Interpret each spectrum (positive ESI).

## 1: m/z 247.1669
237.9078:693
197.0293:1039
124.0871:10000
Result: Best ion formula, uncertain: C12H19N6+. Confidence 0.89. Eluted at 10.1 min.
Peak assignments: 124.0871 C6H10N3+ (loss of C6H9N3)

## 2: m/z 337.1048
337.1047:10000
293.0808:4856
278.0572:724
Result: The ion is C18H18NaO5+. Another ion of the same compound would help confirm this. Eluted at 10.2 min.

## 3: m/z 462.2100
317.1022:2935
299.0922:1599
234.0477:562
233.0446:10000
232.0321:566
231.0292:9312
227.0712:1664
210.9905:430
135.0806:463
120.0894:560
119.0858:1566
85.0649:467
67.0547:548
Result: By mass alone: 119.0858 C9H11+, 67.0547 C5H7+. No formula scored well. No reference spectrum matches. Eluted at 10.2 min.

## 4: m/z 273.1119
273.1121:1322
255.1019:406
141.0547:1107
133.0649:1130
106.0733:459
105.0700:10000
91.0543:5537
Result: Ion C16H17O4+, likely [M+H]+ of C16H16O4; structure open. Class: Linear 1,3-diarylpropanoids. Confidence 1.00. Eluted at 10.2 min.
Chance of each structure for C16H16O4 [M+H]+: 2',6'-dihydroxy-4'-methoxydihydrochalcone, COc1cc(O)c(C(=O)CCc2ccccc2)c(O)c1 (0.30); not listed (0.70)
Peak assignments: 91.0543 C7H7+ (loss of C9H10O4); 105.0700 C8H9+ (loss of C8H8O4); 133.0649 C9H9O+ (loss of C7H8O3); 141.0547 C7H9O3+ (loss of C9H8O); 255.1019 C16H15O3+ (loss of H2O); 273.1121 C16H17O4+ (precursor)

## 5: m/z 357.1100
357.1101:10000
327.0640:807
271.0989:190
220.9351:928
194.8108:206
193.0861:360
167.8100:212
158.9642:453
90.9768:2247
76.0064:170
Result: The ion is C21H18NaO4+. This scan alone may not settle the call. Eluted at 10.2 min.

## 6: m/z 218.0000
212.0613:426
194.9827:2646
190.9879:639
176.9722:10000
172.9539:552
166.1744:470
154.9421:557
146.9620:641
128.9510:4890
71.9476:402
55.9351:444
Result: Likely inorganic or metal-containing ion. Confidence 0.80. Eluted at 10.3 min.

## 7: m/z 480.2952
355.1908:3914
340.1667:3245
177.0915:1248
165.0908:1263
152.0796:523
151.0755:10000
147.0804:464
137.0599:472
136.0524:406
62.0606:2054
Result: Best ion formula, uncertain: C26H42NO7+. This scan alone may not settle the call. Confidence 0.76. Eluted at 10.4 min.
Peak assignments: 62.0606 C2H8NO+; 137.0599 C8H9O2+; 147.0804 C10H11O+; 151.0755 C9H11O2+; 165.0908 C10H13O2+; 177.0915 C11H13O2+

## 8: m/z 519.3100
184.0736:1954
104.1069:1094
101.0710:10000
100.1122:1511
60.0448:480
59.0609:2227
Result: By mass alone: 104.1069 C5H14NO+, 101.0710 C4H9N2O+, 100.1122 C6H14N+, 59.0609 C2H7N2+. Tentative formulas, best first: C25H47N2O7S+, score 0.18. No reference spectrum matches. Eluted at 10.4 min.

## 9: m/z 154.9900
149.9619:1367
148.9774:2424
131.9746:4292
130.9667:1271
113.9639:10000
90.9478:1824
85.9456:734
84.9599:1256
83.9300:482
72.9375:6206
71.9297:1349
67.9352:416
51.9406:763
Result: Likely inorganic or metal-containing ion. Confidence 0.80. Eluted at 10.5 min.

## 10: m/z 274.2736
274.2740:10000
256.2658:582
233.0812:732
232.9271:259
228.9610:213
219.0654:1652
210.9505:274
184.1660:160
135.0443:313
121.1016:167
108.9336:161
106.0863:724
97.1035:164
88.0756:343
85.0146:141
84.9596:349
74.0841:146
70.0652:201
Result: The ion is C16H36NO2+. This scan alone may not settle the call. Eluted at 10.5 min.

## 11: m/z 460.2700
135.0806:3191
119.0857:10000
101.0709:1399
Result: Best ion formula, uncertain: C26H38NO6+. Another ion of the same compound would help confirm this. Confidence 0.58. Eluted at 10.5 min.
Peak assignments: 119.0857 C9H11+; 135.0806 C9H11O+

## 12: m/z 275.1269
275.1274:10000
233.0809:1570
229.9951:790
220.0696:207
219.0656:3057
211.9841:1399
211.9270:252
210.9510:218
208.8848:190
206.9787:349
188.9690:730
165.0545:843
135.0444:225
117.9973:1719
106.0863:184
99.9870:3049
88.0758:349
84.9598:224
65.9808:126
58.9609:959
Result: Best ion formula, uncertain: C16H19O4+. This scan alone may not settle the call. Eluted at 10.5 min.

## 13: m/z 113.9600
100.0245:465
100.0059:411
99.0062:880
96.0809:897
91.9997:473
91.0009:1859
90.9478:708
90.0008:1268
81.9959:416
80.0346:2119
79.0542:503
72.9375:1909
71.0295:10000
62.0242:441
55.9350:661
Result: No formula scored well. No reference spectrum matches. Eluted at 10.6 min.

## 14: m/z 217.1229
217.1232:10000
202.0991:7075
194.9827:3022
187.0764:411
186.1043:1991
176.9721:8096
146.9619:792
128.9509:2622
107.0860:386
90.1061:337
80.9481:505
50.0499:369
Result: The ion is C14H17O2+. This scan alone may not settle the call. Eluted at 10.6 min.

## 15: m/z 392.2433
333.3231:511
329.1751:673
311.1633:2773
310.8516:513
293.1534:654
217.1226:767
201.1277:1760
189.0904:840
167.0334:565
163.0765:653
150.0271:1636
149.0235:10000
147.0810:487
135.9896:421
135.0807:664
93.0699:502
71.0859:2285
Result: Best ion formula, uncertain: C22H34NO5+. Confidence 0.83. Eluted at 10.6 min.
Peak assignments: 71.0859 C5H11+; 93.0699 C7H9+; 135.0807 C9H11O+; 147.0810 C10H11O+; 149.0235 C8H5O3+; 167.0334 C8H7O4+; 189.0904 C12H13O2+; 201.1277 C14H17O+ (loss of C8H17NO4); 217.1226 C14H17O2+ (loss of C8H17NO3); 293.1534 C20H21O2+ (loss of C2H13NO3); 311.1633 C20H23O3+ (loss of C2H11NO2); 329.1751 C20H25O4+ (loss of C2H9NO)

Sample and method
Mass spectrometer: Q-Exactive plus
Study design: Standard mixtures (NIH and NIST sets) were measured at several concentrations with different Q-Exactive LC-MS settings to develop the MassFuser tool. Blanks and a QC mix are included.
Dose: concentration level 2
Run type: standard
Material: NIH standard mixture
Method: MS1 resolution 17K, TOP4
Study: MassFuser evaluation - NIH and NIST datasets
